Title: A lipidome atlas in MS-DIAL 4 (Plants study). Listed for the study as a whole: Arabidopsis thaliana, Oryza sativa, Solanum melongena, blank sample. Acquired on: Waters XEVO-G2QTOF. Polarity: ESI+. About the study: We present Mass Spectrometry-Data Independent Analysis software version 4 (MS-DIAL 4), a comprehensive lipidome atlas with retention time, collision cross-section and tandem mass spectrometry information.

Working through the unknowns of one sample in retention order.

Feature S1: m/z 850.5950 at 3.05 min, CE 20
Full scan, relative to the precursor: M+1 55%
Tall (above 30% of base peak): 184.075 [C12H10NO+] / 850.591 [C48H85NO9P+ precursor] | Medium (5-30%): 185.079
What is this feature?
Probably PC 40:6;O, C48H84NO9P, as [M+H]+.

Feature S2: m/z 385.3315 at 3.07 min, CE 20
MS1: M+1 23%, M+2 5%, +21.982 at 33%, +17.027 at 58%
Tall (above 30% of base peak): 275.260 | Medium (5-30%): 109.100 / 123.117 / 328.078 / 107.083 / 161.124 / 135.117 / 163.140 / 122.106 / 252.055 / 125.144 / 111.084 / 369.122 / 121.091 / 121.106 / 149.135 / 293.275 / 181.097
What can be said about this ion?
Tentative composition C23H45O4+.

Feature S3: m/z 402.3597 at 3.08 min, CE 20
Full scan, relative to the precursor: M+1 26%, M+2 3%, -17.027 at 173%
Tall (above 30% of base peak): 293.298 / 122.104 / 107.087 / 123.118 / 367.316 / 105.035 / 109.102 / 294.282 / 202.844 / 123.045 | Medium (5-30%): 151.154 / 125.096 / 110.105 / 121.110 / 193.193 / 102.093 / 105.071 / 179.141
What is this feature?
Tentative composition C23H48NO4+. A better scan would help confirm this. Much of the strong signal is not assigned to this ion.

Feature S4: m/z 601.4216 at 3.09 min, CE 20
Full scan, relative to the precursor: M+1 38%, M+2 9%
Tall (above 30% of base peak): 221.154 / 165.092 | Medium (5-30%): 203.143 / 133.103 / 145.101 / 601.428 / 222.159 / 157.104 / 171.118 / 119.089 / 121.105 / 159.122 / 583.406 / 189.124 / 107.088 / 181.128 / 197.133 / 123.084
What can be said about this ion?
Tentative composition C40H57O4+.

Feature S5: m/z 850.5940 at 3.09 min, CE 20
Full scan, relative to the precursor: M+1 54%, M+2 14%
Tall (above 30% of base peak): 184.074 [C5H15NO4P+] | Medium (5-30%): 850.604 [C48H85NO9P+ precursor] / 185.078
What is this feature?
C48H85NO9P+; most likely C48H84NO9P as [M+H]+. No structure assigned. A better scan would help confirm this.

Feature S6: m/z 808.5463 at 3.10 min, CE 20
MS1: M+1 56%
Tall (above 30% of base peak): 667.531 [C43H71O5+] / 387.287 [C25H39O3+] | Medium (5-30%): 668.544 / 808.552 [C45H79NO9P+ precursor] / 331.260 [C22H35O2+] / 668.518 / 669.535 [C43H74O3P+] / 175.150 / 149.134 [C11H17+] / 388.290 / 184.074 | Short (below 5%): 334.282 / 765.501 [C43H74O9P+ loss of C2H5N] / 767.512 / 369.290 / 370.293 / 669.512 / 332.259
Best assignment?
Tentative composition C45H79NO9P+. A better scan would help confirm this.

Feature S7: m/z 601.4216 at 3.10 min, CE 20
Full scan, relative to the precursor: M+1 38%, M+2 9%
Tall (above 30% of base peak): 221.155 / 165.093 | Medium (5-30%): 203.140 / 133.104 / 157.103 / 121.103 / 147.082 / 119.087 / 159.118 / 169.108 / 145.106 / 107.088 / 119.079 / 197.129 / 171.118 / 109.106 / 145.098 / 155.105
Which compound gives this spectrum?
Composition C40H57O4+; not identified further. A better scan would help confirm this. Much of the strong signal is not assigned to this ion.

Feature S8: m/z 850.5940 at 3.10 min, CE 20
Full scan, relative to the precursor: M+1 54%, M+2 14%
Tall (above 30% of base peak): 184.074 [C5H15NO4P+] / 850.589 [C48H85NO9P+ precursor] | Medium (5-30%): 185.077 | Short (below 5%): 707.554
Which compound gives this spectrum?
Probably PC 40:6;O, C48H84NO9P, as [M+H]+.

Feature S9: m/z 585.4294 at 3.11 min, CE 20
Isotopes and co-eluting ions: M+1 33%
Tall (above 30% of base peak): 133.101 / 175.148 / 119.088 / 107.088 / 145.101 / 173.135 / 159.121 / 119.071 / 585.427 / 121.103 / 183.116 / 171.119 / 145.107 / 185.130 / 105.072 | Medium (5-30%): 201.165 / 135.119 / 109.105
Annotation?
Composition C40H57O3+; not identified further. Much of the strong signal is not assigned to this ion.

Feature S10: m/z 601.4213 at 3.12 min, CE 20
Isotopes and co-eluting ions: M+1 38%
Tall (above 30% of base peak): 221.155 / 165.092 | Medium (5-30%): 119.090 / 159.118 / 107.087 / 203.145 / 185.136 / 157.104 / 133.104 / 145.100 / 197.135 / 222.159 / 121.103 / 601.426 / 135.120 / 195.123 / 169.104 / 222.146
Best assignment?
Composition C40H57O4+; not identified further. A better scan would help confirm this.

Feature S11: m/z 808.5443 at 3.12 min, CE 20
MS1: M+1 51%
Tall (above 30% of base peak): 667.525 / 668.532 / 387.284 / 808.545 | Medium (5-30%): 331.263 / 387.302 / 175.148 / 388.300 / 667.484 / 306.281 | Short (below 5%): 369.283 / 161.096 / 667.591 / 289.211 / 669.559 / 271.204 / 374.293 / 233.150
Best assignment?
Tentative composition C45H79NO9P+.

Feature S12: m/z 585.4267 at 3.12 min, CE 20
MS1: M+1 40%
Tall (above 30% of base peak): 183.116 [C14H15+] / 237.162 [C18H21+] / 145.101 [C11H13+] / 121.101 / 133.102 [C10H13+] / 157.103 / 105.073 / 135.116 / 143.087 / 196.122 | Medium (5-30%): 195.118 [C15H15+] / 109.100 [C8H13+] / 107.086 [C8H11+] / 275.182 / 119.092 / 197.140 / 119.083 / 147.111
Identity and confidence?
Tentative composition C40H57O3+. Class: Prenol lipids.

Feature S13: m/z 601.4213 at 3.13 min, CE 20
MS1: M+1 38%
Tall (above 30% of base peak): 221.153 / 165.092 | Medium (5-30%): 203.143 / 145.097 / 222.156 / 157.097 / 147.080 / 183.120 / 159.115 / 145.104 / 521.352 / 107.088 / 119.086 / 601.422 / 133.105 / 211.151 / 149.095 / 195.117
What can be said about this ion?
Composition C40H57O4+; not identified further. A better scan would help confirm this.

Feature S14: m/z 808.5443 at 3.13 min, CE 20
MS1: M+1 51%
Tall (above 30% of base peak): 667.527 / 668.530 / 387.289 [C25H39O3+] / 808.542 [C45H79NO9P+ precursor] | Medium (5-30%): 331.264 [C22H35O2+] / 388.288 / 107.083 / 175.147 [C13H19+] / 175.157 / 289.209 / 669.521 [C39H74O6P+] / 332.267 | Short (below 5%): 669.553 / 332.255 / 331.338 / 765.525 / 347.259 / 271.207
Best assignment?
Tentative composition C45H79NO9P+.

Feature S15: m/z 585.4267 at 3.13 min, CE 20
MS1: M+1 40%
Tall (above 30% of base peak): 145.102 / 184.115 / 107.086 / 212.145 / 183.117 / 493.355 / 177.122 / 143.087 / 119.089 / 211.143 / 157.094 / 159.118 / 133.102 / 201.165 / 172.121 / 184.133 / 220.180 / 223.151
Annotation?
Tentative composition C40H57O3+. Much of the strong signal is not assigned to this ion.

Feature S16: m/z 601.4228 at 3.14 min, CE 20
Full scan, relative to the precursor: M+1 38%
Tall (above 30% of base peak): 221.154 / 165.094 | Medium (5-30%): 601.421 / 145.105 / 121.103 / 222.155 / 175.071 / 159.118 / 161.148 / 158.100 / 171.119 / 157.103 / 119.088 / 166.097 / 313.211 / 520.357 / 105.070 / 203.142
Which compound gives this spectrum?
Composition C40H57O4+; not identified further. A better scan would help confirm this. Much of the strong signal is not assigned to this ion.

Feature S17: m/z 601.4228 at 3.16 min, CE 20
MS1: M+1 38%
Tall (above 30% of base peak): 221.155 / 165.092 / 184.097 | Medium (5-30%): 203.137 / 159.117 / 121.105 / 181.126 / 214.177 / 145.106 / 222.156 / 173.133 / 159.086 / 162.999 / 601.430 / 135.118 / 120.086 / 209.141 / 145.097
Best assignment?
Tentative composition C40H57O4+. A better scan would help confirm this. Much of the strong signal is not assigned to this ion.

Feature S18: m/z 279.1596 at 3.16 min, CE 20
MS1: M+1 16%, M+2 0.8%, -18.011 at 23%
Tall (above 30% of base peak): 149.024 [C8H5O3+] | Medium (5-30%): 150.030 / 121.027 | Short (below 5%): 121.034 / 146.126
Which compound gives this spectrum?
C16H23O4+; most likely C16H22O4 as [M+H]+. No structure assigned.
Structure candidates for C16H22O4 [M+H]+, most likely first: 30% Dibutyl phthalate, CCCCOC(=O)c1ccccc1C(=O)OCCCC; 15% Diisobutyl phthalate, CC(C)COC(=O)c1ccccc1C(=O)OCC(C)C; 3% MEHP, CCCCC(CC)COC(=O)c1ccccc1C(=O)O; 52% none of these

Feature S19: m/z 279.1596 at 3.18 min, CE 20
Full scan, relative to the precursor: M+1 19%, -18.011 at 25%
Tall (above 30% of base peak): 149.024 [C8H5O3+] | Medium (5-30%): 150.031 / 121.028 [C7H5O2+] | Short (below 5%): 150.021 / 234.803
Identity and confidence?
C16H23O4+; most likely C16H22O4 as [M+H]+. No structure assigned.
Structure candidates for C16H22O4 [M+H]+, most likely first: 30% Dibutyl phthalate, CCCCOC(=O)c1ccccc1C(=O)OCCCC; 15% Diisobutyl phthalate, CC(C)COC(=O)c1ccccc1C(=O)OCC(C)C; 3% MEHP, CCCCC(CC)COC(=O)c1ccccc1C(=O)O; 52% none of these

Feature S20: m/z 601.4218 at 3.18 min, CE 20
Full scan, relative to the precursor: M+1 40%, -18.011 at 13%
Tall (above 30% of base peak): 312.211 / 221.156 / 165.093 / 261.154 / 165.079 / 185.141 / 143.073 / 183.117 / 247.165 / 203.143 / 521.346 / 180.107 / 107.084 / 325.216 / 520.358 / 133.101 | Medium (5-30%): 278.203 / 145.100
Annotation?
Tentative composition C40H57O4+. A better scan would help confirm this. Much of the strong signal is not assigned to this ion.

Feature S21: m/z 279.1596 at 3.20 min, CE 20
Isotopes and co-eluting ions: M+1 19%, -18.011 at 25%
Tall (above 30% of base peak): 149.024 [C8H5O3+] | Medium (5-30%): 149.032 / 121.034 / 151.027 / 150.030 | Short (below 5%): 161.047 / 148.994 / 109.078
Which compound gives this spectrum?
Composition C16H23O4+; not identified further. Class: Benzene and substituted derivatives. A better scan would help confirm this.
Structure candidates for C16H22O4 [M+H]+, most likely first: 30% Octyl hydrogen phthalate, CCCCCCCCOC(=O)c1ccccc1C(=O)O; 9% Dibutyl phthalate, CCCCOC(=O)c1ccccc1C(=O)OCCCC; 4% Diisobutyl phthalate, CC(C)COC(=O)c1ccccc1C(=O)OCC(C)C; 57% none of these

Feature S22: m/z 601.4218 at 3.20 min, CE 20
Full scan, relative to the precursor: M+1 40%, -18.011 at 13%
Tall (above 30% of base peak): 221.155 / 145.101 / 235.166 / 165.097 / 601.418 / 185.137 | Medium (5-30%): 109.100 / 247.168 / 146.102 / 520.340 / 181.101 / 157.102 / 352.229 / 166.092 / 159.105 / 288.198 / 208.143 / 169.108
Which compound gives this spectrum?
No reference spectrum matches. No formula scored well. By mass alone: 157.102 C12H13+, 145.101 C11H13+.

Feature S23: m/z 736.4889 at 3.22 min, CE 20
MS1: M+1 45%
Tall (above 30% of base peak): 304.260 / 304.272 / 335.251 | Medium (5-30%): 305.269 [C17H37O4+] / 335.267 / 131.085 [C10H11+] | Short (below 5%): 336.265 / 109.107 / 317.261 / 335.138 / 135.115 / 259.176 / 336.251
What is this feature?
[M+H]+ of C41H70NO8P; a weak lead is LNAPE 36:6|LNAPE 18:3/N-18:3, CCC=CCC=CCC=CCCCCCCCC(=O)NCCOP(=O)(O)OCC(O)COC(=O)CCCCCCCC=CCC=CCC=CCC or something close to it. Class: Glycerophospholipids.
Structure candidates for C41H70NO8P [M+H]+, most likely first: 55% LNAPE 36:6|LNAPE 18:3/N-18:3, CCC=CCC=CCC=CCCCCCCCC(=O)NCCOP(=O)(O)OCC(O)COC(=O)CCCCCCCC=CCC=CCC=CCC; 45% none of these

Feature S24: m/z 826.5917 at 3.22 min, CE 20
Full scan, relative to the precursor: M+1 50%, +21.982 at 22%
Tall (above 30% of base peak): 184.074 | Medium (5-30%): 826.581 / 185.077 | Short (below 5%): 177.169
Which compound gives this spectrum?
C46H85NO9P+; most likely C46H84NO9P as [M+H]+. No structure assigned.

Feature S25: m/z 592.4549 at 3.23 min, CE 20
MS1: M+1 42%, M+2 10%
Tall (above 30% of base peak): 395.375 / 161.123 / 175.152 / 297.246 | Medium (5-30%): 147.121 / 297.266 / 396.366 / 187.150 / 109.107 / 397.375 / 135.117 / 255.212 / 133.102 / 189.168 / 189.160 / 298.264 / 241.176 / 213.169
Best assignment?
Tentative composition C35H62NO6+. A better scan would help confirm this.
